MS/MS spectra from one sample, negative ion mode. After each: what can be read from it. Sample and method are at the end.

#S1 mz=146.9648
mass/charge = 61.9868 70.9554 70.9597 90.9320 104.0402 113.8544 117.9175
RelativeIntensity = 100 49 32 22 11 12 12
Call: Reads as inorganic or metal-containing ion. Confidence 0.80. Eluted at 1647 s. Energy setting: 21.5.

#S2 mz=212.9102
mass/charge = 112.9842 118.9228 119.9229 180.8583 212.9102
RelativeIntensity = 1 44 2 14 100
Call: Reads as inorganic or metal-containing ion. Confidence 0.80. Eluted at 1647 s. Energy setting: 21.5.

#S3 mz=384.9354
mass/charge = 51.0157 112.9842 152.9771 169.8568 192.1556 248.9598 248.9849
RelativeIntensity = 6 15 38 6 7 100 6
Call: Reads as inorganic or metal-containing ion. Confidence 0.80. Eluted at 1647 s. Energy setting: 21.5.

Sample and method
Organism: Solanum lycopersicum
MS platform: Thermo Q Exactive Plus Orbitrap
Study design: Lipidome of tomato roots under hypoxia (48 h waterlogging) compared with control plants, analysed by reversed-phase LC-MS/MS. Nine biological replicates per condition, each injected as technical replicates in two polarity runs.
Sample: strain: Moneymaker; material: roots; treatment: control (no waterlogging); extract: isopropanol/chloroform/methanol lipid extraction; method: C30 reversed phase, negative mode
Title: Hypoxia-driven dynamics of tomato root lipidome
